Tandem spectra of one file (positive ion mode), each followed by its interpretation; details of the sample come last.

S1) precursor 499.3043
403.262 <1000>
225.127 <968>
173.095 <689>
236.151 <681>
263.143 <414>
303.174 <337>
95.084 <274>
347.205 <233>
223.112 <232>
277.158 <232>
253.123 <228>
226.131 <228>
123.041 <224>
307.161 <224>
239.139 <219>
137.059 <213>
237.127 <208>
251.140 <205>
Tentative composition C30H43O6+. Retention 5.0 min.

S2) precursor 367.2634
157.100 <1000> [C12H13+]
197.132 <383> [C15H17+]
165.053 <308>
351.270 <307>
183.116 <299> [C14H15+]
211.147 <287> [C16H19+]
231.137 <273> [C15H19O2+]
215.141 <199> [C15H19O+]
159.116 <191> [C12H15+]
169.101 <186> [C13H13+]
293.226 <160> [C22H29+ loss of C3H6O2]
171.116 <152> [C13H15+]
195.116 <143> [C15H15+]
185.131 <143> [C14H17+]
333.257 <127>
199.148 <121>
123.116 <112> [C9H15+]
367.262 <112> [C25H35O2+ precursor]
Tentative composition C25H35O2+. Retention 5.1 min.
Chance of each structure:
  3-hydroxy-12'-apo-beta-carotenal, CC(C=O)=CC=CC=C(C)C=CC=C(C)C=CC1=C(C)CC(O)CC1(C)C as [M+H]+, p=0.08
  Persicaxanthin, CC(C=CC=C(C)C=CC12OC1(C)CC(O)CC2(C)C)=CC=CC=C(C)CO as [M+H-H2O]+, p=0.05
  not listed, p=0.87

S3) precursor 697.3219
301.143 <1000> [C18H21O4+]
271.133 <749> [C17H19O3+]
325.143 <526> [C20H21O4+]
403.176 <451>
421.186 <406> [C22H29O8+]
283.133 <357> [C18H19O3+]
385.164 <325> [C22H25O6+]
273.149 <297>
337.143 <260> [C21H21O4+]
355.154 <258>
367.155 <255>
349.144 <237> [C22H21O4+]
302.147 <209>
297.147 <160> [C19H21O3+]
191.069 <156> [C11H11O3+]
339.159 <156> [C21H23O4+]
243.137 <148> [C16H19O2+]
272.136 <129>
Tentatively Stromemycin, CCCC=CC=CCCc1cc(OC(=O)c2c(CCC=CC=CCCC)cc(O)c(C3OC(CO)C(O)C(O)C3O)c2O)cc(O)c1C(=O)O (C38H48O12, [M+H]+). Retention 5.1 min.
Chance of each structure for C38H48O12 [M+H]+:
  Stromemycin, CCCC=CC=CCCc1cc(OC(=O)c2c(CCC=CC=CCCC)cc(O)c(C3OC(CO)C(O)C(O)C3O)c2O)cc(O)c1C(=O)O, p=0.58
  CCCC=CC=CCCc1cc(C(=O)O)c(O)cc1OC(=O)c1c(CCC=CC=CCCC)cc(O)c(C2OC(CO)C(O)C(O)C2O)c1O, p=0.04
  not listed, p=0.38

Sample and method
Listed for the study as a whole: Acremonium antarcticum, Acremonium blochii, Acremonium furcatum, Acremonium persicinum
Mass spectrometer: impact HD
Study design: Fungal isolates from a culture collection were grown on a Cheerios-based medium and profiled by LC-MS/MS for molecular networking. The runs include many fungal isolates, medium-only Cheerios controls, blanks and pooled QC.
Preparation in this study: Fungi grown on Cheerios-based medium, extracted, analysed by LC-MS/MS on a Bruker impact HD QTOF.
Medium: Cheerios-based medium
Method: LC-MS/MS, Bruker impact HD
Dataset: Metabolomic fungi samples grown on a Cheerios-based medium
Keywords: Metabolomic, fungi, Microbes, Cheerios
Repository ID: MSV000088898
